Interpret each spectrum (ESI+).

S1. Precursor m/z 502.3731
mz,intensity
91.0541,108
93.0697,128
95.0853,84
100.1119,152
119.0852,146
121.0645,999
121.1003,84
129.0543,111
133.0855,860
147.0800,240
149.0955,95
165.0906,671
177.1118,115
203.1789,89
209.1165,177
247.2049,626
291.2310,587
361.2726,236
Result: Tentatively CCCCCCCCCc1ccc(OCCOCCOCCOCCOCCOCCO)cc1 (C27H48O7, [M+NH4]+). RT = 1049 s.
Fragment ions: m/z 247.2049 C17H27O+ | m/z 209.1165 C12H17O3+ | m/z 203.1789 C15H23+ | m/z 165.0906 C10H13O2+ | m/z 149.0955 C10H13O+ | m/z 147.0800 C10H11O+ | m/z 129.0543 C6H9O3+ | m/z 121.1003 C9H13+ | m/z 121.0645 C8H9O+ | m/z 119.0852 C9H11+ | m/z 95.0853 C7H11+ | m/z 93.0697 C7H9+ | m/z 91.0541 C7H7+
Chance of each structure for C27H48O7 [M+NH4]+: 60% CCCCCCCCCc1ccc(OCCOCCOCCOCCOCCOCCO)cc1 | 40% other

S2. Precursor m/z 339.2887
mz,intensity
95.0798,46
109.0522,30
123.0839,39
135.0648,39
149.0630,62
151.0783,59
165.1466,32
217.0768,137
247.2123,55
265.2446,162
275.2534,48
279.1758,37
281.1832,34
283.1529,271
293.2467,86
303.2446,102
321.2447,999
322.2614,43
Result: The ion is C21H39O3+. This scan alone may not settle the call. Much of the strong signal is not assigned to this ion. RT = 1055 s

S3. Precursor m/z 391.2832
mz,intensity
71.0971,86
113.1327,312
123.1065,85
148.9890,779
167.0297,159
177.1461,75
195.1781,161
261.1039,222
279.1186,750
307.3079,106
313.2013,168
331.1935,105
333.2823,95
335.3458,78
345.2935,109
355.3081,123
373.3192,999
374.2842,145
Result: Best ion formula, uncertain: C24H39O4+. Much of the strong signal is not assigned to this ion. RT = 1060 s

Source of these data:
Organism: Homo sapiens
Acquired on: LTQ Orbitrap Velos
Study design: Primary human airway epithelial cells were infected with icMERS-CoV or mock-infected and collected over a time course (0 to 48 h) for lipidomics. The design allows comparison of infected versus mock cells at matched time points.
Material: primary human airway epithelial cells
Time: 0 h
Extract: MPLEx chloroform/methanol, organic phase
Treatment: icMERS-CoV infection
Method: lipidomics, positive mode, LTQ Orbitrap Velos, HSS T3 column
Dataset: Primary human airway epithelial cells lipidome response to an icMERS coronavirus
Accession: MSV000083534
